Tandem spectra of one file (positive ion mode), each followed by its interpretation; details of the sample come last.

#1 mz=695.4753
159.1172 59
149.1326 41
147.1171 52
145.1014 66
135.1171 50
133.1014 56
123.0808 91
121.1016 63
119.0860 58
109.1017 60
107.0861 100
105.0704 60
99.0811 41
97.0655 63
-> By mass alone: 159.1172 C12H15+, 149.1326 C11H17+, 147.1171 C11H15+, 145.1014 C11H13+, 135.1171 C10H15+, 133.1014 C10H13+, 123.0808 C8H11O+, 119.0860 C9H11+, 109.1017 C8H13+, 107.0861 C8H11+, 105.0704 C8H9+, 99.0811 C6H11O+, 97.0655 C6H9O+. Ranked ion formulas (unconfirmed): C38H68N2O7P+ 0.21; C39H67O10+ 0.12. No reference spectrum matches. It comes off at 884 s.

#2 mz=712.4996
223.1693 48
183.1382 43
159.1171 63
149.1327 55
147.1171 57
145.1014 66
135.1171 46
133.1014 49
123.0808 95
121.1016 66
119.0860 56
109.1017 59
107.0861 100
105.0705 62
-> Ion C39H70NO10+, likely [M+NH4]+ of C39H66O10; structure open. A better scan would help confirm this. It comes off at 885 s.
Peaks: 105.0705: C8H9+; 107.0861: C8H11+; 109.1017: C8H13+; 119.0860: C9H11+; 123.0808: C8H11O+; 133.1014: C10H13+; 135.1171: C10H15+; 145.1014: C11H13+; 147.1171: C11H15+; 149.1327: C11H17+; 159.1171: C12H15+; 183.1382: C11H19O2+; 223.1693: C14H23O2+
Chance of each structure for C39H66O10 [M+NH4]+: COC1CC(CC2CCC(C)C(C(C)C(=O)O)O2)OC2(OC(C)(C3CCC(C)(C4OC(C5OC(O)C(C)CC5C)CC4C)O3)CC2C)C1C (6%); COC1CC(C)OC(CCC(C)C(O)C(C)C2OC(=O)C=CC(C)=CCC(O)CC3C=CCC(CC(OC)C(C)C(O)CC(O)C2C)O3)C1 (4%); other (90%)

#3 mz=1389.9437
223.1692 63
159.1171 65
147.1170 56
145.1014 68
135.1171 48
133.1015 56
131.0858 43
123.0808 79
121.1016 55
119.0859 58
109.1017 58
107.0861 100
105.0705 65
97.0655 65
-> Tentatively COC1CC(C)OC(CCC(C)C(O)C(C)C2OC(=O)C=CC(C)=CCC(O)CC3C=CCC(CC(OC)C(C)C(O)CC(O)C(C)C(C(C)C(O)C(C)CCC4CC(OC)CC(C)O4)OC(=O)C=CC(C)=CCC(O)CC4C=CC(CO4)CC(OC)C(C)C(O)CC(O)C2C)O3)C1 or a related isomer (C78H132O20, [M+H]+). It comes off at 885 s.
Peaks: 97.0655: C6H9O+; 105.0705: C8H9+; 107.0861: C8H11+; 109.1017: C8H13+; 119.0859: C9H11+; 123.0808: C8H11O+; 131.0858: C10H11+; 133.1015: C10H13+; 135.1171: C10H15+; 145.1014: C11H13+; 147.1170: C11H15+; 159.1171: C12H15+; 223.1692: C14H23O2+

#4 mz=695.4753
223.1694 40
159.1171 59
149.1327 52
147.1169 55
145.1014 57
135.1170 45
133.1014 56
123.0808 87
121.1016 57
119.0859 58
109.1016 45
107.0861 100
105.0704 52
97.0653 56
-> By mass alone: 159.1171 C12H15+, 149.1327 C11H17+, 147.1169 C11H15+, 145.1014 C11H13+, 135.1170 C10H15+, 133.1014 C10H13+, 123.0808 C8H11O+, 119.0859 C9H11+, 109.1016 C8H13+, 107.0861 C8H11+, 105.0704 C8H9+, 97.0653 C6H9O+. Ranked ion formulas (unconfirmed): C38H68N2O7P+ 0.19; C39H67O10+ 0.12. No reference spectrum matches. It comes off at 885 s.

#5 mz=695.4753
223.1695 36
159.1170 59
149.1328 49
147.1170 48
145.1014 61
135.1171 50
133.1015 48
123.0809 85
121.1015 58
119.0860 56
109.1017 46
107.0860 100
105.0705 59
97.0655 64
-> By mass alone: 159.1170 C12H15+, 149.1328 C11H17+, 147.1170 C11H15+, 145.1014 C11H13+, 135.1171 C10H15+, 133.1015 C10H13+, 123.0809 C8H11O+, 119.0860 C9H11+, 109.1017 C8H13+, 107.0860 C8H11+, 105.0705 C8H9+, 97.0655 C6H9O+. Ranked ion formulas (unconfirmed): C38H68N2O7P+ 0.21; C39H67O10+ 0.12. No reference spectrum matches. It comes off at 885 s.

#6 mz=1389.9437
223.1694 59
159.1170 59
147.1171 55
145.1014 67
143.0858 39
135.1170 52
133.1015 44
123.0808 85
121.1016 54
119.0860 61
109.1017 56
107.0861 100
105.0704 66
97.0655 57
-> Tentatively COC1CC(C)OC(CCC(C)C(O)C(C)C2OC(=O)C=CC(C)=CCC(O)CC3C=CCC(CC(OC)C(C)C(O)CC(O)C(C)C(C(C)C(O)C(C)CCC4CC(OC)CC(C)O4)OC(=O)C=CC(C)=CCC(O)CC4C=CC(CO4)CC(OC)C(C)C(O)CC(O)C2C)O3)C1 or a related isomer (C78H132O20, [M+H]+). It comes off at 885 s.
Peaks: 97.0655: C6H9O+; 105.0704: C8H9+; 107.0861: C8H11+; 109.1017: C8H13+; 119.0860: C9H11+; 123.0808: C8H11O+; 133.1015: C10H13+; 135.1170: C10H15+; 143.0858: C11H11+; 145.1014: C11H13+; 147.1171: C11H15+; 159.1170: C12H15+; 223.1694: C14H23O2+

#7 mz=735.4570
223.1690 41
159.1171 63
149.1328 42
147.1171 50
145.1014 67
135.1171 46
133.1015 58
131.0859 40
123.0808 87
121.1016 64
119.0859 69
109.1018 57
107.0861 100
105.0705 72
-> By mass alone: 159.1171 C12H15+, 149.1328 C11H17+, 147.1171 C11H15+, 145.1014 C11H13+, 135.1171 C10H15+, 133.1015 C10H13+, 131.0859 C10H11+, 123.0808 C8H11O+, 119.0859 C9H11+, 109.1018 C8H13+, 107.0861 C8H11+, 105.0705 C8H9+. No confident formula. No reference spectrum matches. It comes off at 886 s.

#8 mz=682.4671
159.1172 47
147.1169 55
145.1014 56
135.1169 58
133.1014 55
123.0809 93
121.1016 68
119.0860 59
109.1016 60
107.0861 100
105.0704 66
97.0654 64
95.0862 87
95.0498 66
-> Ranked ion formulas (unconfirmed): C41H64NO7+ 0.56. The first would be C41H63NO7 as [M+H]+. Assuming C41H64NO7+: fragment formulas: 159.1172 C12H15+, 147.1169 C11H15+, 145.1014 C11H13+, 135.1169 C10H15+, 133.1014 C10H13+, 123.0809 C8H11O+, 119.0860 C9H11+, 109.1016 C8H13+, 107.0861 C8H11+, 105.0704 C8H9+, 97.0654 C6H9O+, 95.0862 C7H11+, 95.0498 C6H7O+. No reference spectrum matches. It comes off at 886 s.

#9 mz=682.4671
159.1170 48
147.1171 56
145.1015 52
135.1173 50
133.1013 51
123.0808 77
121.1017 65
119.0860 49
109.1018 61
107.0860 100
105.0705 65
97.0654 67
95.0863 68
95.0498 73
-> Ranked ion formulas (unconfirmed): C41H64NO7+ 0.57. The first would be C41H63NO7 as [M+H]+. Assuming C41H64NO7+: peaks explained: 159.1170 C12H15+, 147.1171 C11H15+, 145.1015 C11H13+, 135.1173 C10H15+, 133.1013 C10H13+, 123.0808 C8H11O+, 119.0860 C9H11+, 109.1018 C8H13+, 107.0860 C8H11+, 105.0705 C8H9+, 97.0654 C6H9O+, 95.0863 C7H11+, 95.0498 C6H7O+. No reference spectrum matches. It comes off at 886 s.

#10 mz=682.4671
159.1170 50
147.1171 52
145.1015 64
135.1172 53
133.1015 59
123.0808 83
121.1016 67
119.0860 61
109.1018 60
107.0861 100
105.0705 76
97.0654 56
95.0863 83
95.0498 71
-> By mass alone: 159.1170 C12H15+, 147.1171 C11H15+, 145.1015 C11H13+, 135.1172 C10H15+, 133.1015 C10H13+, 123.0808 C8H11O+, 119.0860 C9H11+, 109.1018 C8H13+, 107.0861 C8H11+, 105.0705 C8H9+, 97.0654 C6H9O+, 95.0863 C7H11+, 95.0498 C6H7O+. Ranked ion formulas (unconfirmed): C41H64NO7+ 0.50. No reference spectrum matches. It comes off at 886 s.

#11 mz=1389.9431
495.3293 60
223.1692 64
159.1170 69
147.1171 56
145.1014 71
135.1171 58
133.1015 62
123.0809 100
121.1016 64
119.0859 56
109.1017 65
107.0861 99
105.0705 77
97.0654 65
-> Tentatively COC1CC(C)OC(CCC(C)C(O)C(C)C2OC(=O)C=CC(C)=CCC(O)CC3C=CCC(CC(OC)C(C)C(O)CC(O)C(C)C(C(C)C(O)C(C)CCC4CC(OC)CC(C)O4)OC(=O)C=CC(C)=CCC(O)CC4C=CC(CO4)CC(OC)C(C)C(O)CC(O)C2C)O3)C1 or a related isomer (C78H132O20, [M+H]+). It comes off at 887 s.
Peaks: 97.0654: C6H9O+; 105.0705: C8H9+; 107.0861: C8H11+; 109.1017: C8H13+; 119.0859: C9H11+; 123.0809: C8H11O+; 133.1015: C10H13+; 135.1171: C10H15+; 145.1014: C11H13+; 147.1171: C11H15+; 159.1170: C12H15+; 223.1692: C14H23O2+; 495.3293: C35H43O2+

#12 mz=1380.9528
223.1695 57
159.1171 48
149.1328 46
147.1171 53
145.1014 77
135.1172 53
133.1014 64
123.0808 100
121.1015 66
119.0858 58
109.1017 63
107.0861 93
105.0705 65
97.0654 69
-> Ion C76H134NO20+, likely [M+NH4]+ of C76H130O20; structure open. It comes off at 887 s.
Peaks: 97.0654: C6H9O+; 105.0705: C8H9+; 107.0861: C8H11+; 109.1017: C8H13+; 119.0858: C9H11+; 123.0808: C8H11O+; 133.1014: C10H13+; 135.1172: C10H15+; 145.1014: C11H13+; 147.1171: C11H15+; 149.1328: C11H17+; 159.1171: C12H15+; 223.1695: C14H23O2+

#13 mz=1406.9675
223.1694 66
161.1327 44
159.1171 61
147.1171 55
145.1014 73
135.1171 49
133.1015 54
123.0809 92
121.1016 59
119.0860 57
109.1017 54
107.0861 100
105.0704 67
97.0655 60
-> Ion C78H136NO20+, likely [M+NH4]+ of C78H132O20; structure open. It comes off at 887 s.
Peaks: 97.0655: C6H9O+; 105.0704: C8H9+; 107.0861: C8H11+; 109.1017: C8H13+; 119.0860: C9H11+; 123.0809: C8H11O+; 133.1015: C10H13+; 135.1171: C10H15+; 145.1014: C11H13+; 147.1171: C11H15+; 159.1171: C12H15+; 161.1327: C12H17+; 223.1694: C14H23O2+
Chance of each structure for C78H132O20 [M+NH4]+: Swinholide A, COC1CC(C)OC(CCC(C)C(O)C(C)C2OC(=O)C=CC(C)=CCC(O)CC3C=CCC(CC(OC)C(C)C(O)CC(O)C(C)C(C(C)C(O)C(C)CCC4CC(OC)CC(C)O4)OC(=O)C=CC(C)=CCC(O)CC4C=CCC(CC(OC)C(C)C(O)CC(O)C2C)O4)O3)C1 (7%); COC1CC(C)OC(CCC(C)C(O)C(C)C(O)C(C)C2CC(O)C(C)C(OC)CC3CC=CC(CC(O)CC=C(C)C=CC(=O)OC(C(C)CCC4CC(OC)CC(C)O4)C(C)C(O)C(C)C(O)CC(O)C(C)C(OC)CC4CC=CC(CC(O)CC=C(C)C=CC(=O)O2)O4)O3)C1 (4%); other (89%)

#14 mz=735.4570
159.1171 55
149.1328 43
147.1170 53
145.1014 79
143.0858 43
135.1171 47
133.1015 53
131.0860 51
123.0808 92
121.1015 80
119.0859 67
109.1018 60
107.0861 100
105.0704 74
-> By mass alone: 159.1171 C12H15+, 149.1328 C11H17+, 147.1170 C11H15+, 145.1014 C11H13+, 143.0858 C11H11+, 135.1171 C10H15+, 133.1015 C10H13+, 131.0860 C10H11+, 123.0808 C8H11O+, 119.0859 C9H11+, 109.1018 C8H13+, 107.0861 C8H11+, 105.0704 C8H9+. Ranked ion formulas (unconfirmed): C43H63N2O8+ 0.09. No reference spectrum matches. It comes off at 888 s.

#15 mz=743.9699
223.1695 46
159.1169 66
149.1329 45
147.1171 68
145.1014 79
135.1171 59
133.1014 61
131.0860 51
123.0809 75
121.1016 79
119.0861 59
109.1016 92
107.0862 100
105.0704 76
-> By mass alone: 159.1169 C12H15+, 149.1329 C11H17+, 147.1171 C11H15+, 145.1014 C11H13+, 135.1171 C10H15+, 133.1014 C10H13+, 131.0860 C10H11+, 123.0809 C8H11O+, 119.0861 C9H11+, 109.1016 C8H13+, 107.0862 C8H11+, 105.0704 C8H9+. No confident formula. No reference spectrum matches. It comes off at 888 s.

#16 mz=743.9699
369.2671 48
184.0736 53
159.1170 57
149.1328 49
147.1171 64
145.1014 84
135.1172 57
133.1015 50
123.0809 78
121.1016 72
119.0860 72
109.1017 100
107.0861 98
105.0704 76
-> By mass alone: 159.1170 C12H15+, 149.1328 C11H17+, 147.1171 C11H15+, 145.1014 C11H13+, 135.1172 C10H15+, 133.1015 C10H13+, 123.0809 C8H11O+, 119.0860 C9H11+, 109.1017 C8H13+, 107.0861 C8H11+, 105.0704 C8H9+. No confident formula. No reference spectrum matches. It comes off at 888 s.

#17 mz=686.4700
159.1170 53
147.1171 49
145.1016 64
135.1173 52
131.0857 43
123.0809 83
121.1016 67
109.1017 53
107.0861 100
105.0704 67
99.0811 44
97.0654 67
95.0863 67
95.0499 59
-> By mass alone: 159.1170 C12H15+, 147.1171 C11H15+, 145.1016 C11H13+, 135.1173 C10H15+, 131.0857 C10H11+, 123.0809 C8H11O+, 109.1017 C8H13+, 107.0861 C8H11+, 105.0704 C8H9+, 99.0811 C6H11O+, 97.0654 C6H9O+, 95.0863 C7H11+, 95.0499 C6H7O+. No confident formula. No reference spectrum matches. It comes off at 888 s.

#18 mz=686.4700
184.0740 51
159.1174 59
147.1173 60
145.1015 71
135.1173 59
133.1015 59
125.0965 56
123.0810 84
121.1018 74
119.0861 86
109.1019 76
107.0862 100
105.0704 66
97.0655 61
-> By mass alone: 159.1174 C12H15+, 147.1173 C11H15+, 145.1015 C11H13+, 135.1173 C10H15+, 133.1015 C10H13+, 125.0965 C8H13O+, 123.0810 C8H11O+, 119.0861 C9H11+, 109.1019 C8H13+, 107.0862 C8H11+, 105.0704 C8H9+, 97.0655 C6H9O+. No confident formula. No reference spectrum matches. It comes off at 889 s.

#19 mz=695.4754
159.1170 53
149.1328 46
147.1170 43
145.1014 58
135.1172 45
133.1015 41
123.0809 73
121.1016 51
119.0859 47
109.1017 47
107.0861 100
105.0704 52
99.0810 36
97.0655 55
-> By mass alone: 159.1170 C12H15+, 149.1328 C11H17+, 147.1170 C11H15+, 145.1014 C11H13+, 135.1172 C10H15+, 133.1015 C10H13+, 123.0809 C8H11O+, 119.0859 C9H11+, 109.1017 C8H13+, 107.0861 C8H11+, 105.0704 C8H9+, 99.0810 C6H11O+, 97.0655 C6H9O+. Ranked ion formulas (unconfirmed): C39H67O10+ 0.13. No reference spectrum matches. It comes off at 889 s.

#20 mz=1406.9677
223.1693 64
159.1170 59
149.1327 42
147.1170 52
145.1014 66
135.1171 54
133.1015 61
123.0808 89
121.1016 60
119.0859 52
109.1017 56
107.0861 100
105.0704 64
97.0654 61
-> Ion C78H136NO20+, likely [M+NH4]+ of C78H132O20; structure open. It comes off at 889 s.
Peaks: 97.0654: C6H9O+; 105.0704: C8H9+; 107.0861: C8H11+; 109.1017: C8H13+; 119.0859: C9H11+; 123.0808: C8H11O+; 133.1015: C10H13+; 135.1171: C10H15+; 145.1014: C11H13+; 147.1170: C11H15+; 149.1327: C11H17+; 159.1170: C12H15+; 223.1693: C14H23O2+
Chance of each structure for C78H132O20 [M+NH4]+: Swinholide A, COC1CC(C)OC(CCC(C)C(O)C(C)C2OC(=O)C=CC(C)=CCC(O)CC3C=CCC(CC(OC)C(C)C(O)CC(O)C(C)C(C(C)C(O)C(C)CCC4CC(OC)CC(C)O4)OC(=O)C=CC(C)=CCC(O)CC4C=CCC(CC(OC)C(C)C(O)CC(O)C2C)O4)O3)C1 (7%); COC1CC(C)OC(CCC(C)C(O)C(C)C(O)C(C)C2CC(O)C(C)C(OC)CC3CC=CC(CC(O)CC=C(C)C=CC(=O)OC(C(C)CCC4CC(OC)CC(C)O4)C(C)C(O)C(C)C(O)CC(O)C(C)C(OC)CC4CC=CC(CC(O)CC=C(C)C=CC(=O)O2)O4)O3)C1 (4%); other (89%)

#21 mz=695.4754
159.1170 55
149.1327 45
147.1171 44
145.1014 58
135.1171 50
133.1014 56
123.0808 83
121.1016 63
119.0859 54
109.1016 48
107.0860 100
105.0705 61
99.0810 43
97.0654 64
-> By mass alone: 159.1170 C12H15+, 149.1327 C11H17+, 147.1171 C11H15+, 145.1014 C11H13+, 135.1171 C10H15+, 133.1014 C10H13+, 123.0808 C8H11O+, 119.0859 C9H11+, 109.1016 C8H13+, 107.0860 C8H11+, 105.0705 C8H9+, 99.0810 C6H11O+, 97.0654 C6H9O+. Ranked ion formulas (unconfirmed): C39H67O10+ 0.13. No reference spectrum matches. It comes off at 889 s.

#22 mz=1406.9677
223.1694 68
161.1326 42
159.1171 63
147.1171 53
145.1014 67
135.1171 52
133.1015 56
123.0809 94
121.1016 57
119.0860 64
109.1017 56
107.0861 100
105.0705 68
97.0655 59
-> Ion C78H136NO20+, likely [M+NH4]+ of C78H132O20; structure open. It comes off at 889 s.
Peaks: 97.0655: C6H9O+; 105.0705: C8H9+; 107.0861: C8H11+; 109.1017: C8H13+; 119.0860: C9H11+; 123.0809: C8H11O+; 133.1015: C10H13+; 135.1171: C10H15+; 145.1014: C11H13+; 147.1171: C11H15+; 159.1171: C12H15+; 161.1326: C12H17+; 223.1694: C14H23O2+
Chance of each structure for C78H132O20 [M+NH4]+: Swinholide A, COC1CC(C)OC(CCC(C)C(O)C(C)C2OC(=O)C=CC(C)=CCC(O)CC3C=CCC(CC(OC)C(C)C(O)CC(O)C(C)C(C(C)C(O)C(C)CCC4CC(OC)CC(C)O4)OC(=O)C=CC(C)=CCC(O)CC4C=CCC(CC(OC)C(C)C(O)CC(O)C2C)O4)O3)C1 (7%); COC1CC(C)OC(CCC(C)C(O)C(C)C(O)C(C)C2CC(O)C(C)C(OC)CC3CC=CC(CC(O)CC=C(C)C=CC(=O)OC(C(C)CCC4CC(OC)CC(C)O4)C(C)C(O)C(C)C(O)CC(O)C(C)C(OC)CC4CC=CC(CC(O)CC=C(C)C=CC(=O)O2)O4)O3)C1 (4%); other (89%)

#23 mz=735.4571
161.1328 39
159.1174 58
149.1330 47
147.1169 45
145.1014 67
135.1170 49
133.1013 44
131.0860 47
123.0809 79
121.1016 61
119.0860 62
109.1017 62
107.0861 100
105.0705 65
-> By mass alone: 161.1328 C12H17+, 159.1174 C12H15+, 149.1330 C11H17+, 147.1169 C11H15+, 145.1014 C11H13+, 135.1170 C10H15+, 133.1013 C10H13+, 131.0860 C10H11+, 123.0809 C8H11O+, 119.0860 C9H11+, 109.1017 C8H13+, 107.0861 C8H11+, 105.0705 C8H9+. No confident formula. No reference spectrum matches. It comes off at 890 s.

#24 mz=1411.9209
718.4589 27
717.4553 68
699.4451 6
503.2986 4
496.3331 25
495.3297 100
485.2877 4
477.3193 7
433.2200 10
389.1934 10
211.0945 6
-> Ion formula probably C78H132NaO20+. It comes off at 890 s.

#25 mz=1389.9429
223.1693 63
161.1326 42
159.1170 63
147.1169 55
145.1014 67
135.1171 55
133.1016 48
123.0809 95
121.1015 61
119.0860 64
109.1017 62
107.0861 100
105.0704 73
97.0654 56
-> Tentatively COC1CC(C)OC(CCC(C)C(O)C(C)C2OC(=O)C=CC(C)=CCC(O)CC3C=CCC(CC(OC)C(C)C(O)CC(O)C(C)C(C(C)C(O)C(C)CCC4CC(OC)CC(C)O4)OC(=O)C=CC(C)=CCC(O)CC4C=CC(CO4)CC(OC)C(C)C(O)CC(O)C2C)O3)C1 or a related isomer (C78H132O20, [M+H]+). It comes off at 890 s.
Peaks: 97.0654: C6H9O+; 105.0704: C8H9+; 107.0861: C8H11+; 109.1017: C8H13+; 119.0860: C9H11+; 123.0809: C8H11O+; 133.1016: C10H13+; 135.1171: C10H15+; 145.1014: C11H13+; 147.1169: C11H15+; 159.1170: C12H15+; 161.1326: C12H17+; 223.1693: C14H23O2+

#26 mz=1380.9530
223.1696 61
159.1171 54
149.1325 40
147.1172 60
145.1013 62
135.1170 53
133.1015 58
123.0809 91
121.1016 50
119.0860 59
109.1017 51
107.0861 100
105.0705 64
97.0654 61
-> Ion C76H134NO20+, likely [M+NH4]+ of C76H130O20; structure open. It comes off at 890 s.
Peaks: 97.0654: C6H9O+; 105.0705: C8H9+; 107.0861: C8H11+; 109.1017: C8H13+; 119.0860: C9H11+; 123.0809: C8H11O+; 133.1015: C10H13+; 135.1170: C10H15+; 145.1013: C11H13+; 147.1172: C11H15+; 149.1325: C11H17+; 159.1171: C12H15+; 223.1696: C14H23O2+

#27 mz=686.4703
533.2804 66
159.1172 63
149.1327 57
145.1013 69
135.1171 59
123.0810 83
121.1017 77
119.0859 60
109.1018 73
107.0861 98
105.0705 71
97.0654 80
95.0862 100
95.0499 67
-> By mass alone: 159.1172 C12H15+, 149.1327 C11H17+, 145.1013 C11H13+, 135.1171 C10H15+, 123.0810 C8H11O+, 119.0859 C9H11+, 109.1018 C8H13+, 107.0861 C8H11+, 105.0705 C8H9+, 97.0654 C6H9O+, 95.0862 C7H11+, 95.0499 C6H7O+. No confident formula. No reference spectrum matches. It comes off at 890 s.

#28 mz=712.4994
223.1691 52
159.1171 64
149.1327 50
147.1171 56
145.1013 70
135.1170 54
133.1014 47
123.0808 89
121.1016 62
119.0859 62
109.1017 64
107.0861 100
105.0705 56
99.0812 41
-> Ion C39H70NO10+, likely [M+NH4]+ of C39H66O10; structure open. A better scan would help confirm this. It comes off at 891 s.
Peaks: 99.0812: C6H11O+; 105.0705: C8H9+; 107.0861: C8H11+; 109.1017: C8H13+; 119.0859: C9H11+; 123.0808: C8H11O+; 133.1014: C10H13+; 135.1170: C10H15+; 145.1013: C11H13+; 147.1171: C11H15+; 149.1327: C11H17+; 159.1171: C12H15+

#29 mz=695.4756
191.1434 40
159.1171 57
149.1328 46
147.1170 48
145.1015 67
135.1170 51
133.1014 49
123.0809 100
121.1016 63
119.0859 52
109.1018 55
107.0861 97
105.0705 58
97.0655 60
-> By mass alone: 159.1171 C12H15+, 149.1328 C11H17+, 147.1170 C11H15+, 145.1015 C11H13+, 135.1170 C10H15+, 133.1014 C10H13+, 123.0809 C8H11O+, 119.0859 C9H11+, 109.1018 C8H13+, 107.0861 C8H11+, 105.0705 C8H9+, 97.0655 C6H9O+. Ranked ion formulas (unconfirmed): C38H68N2O7P+ 0.21; C39H67O10+ 0.11. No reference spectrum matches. It comes off at 891 s.

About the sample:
Organism: Theonella swinhoei
MS platform: Q Exactive
Preparation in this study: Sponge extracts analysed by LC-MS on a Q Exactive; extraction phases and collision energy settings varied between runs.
Extract: 3-phase extraction
Study: Theonella swinhoei (white chemotype)
Accession: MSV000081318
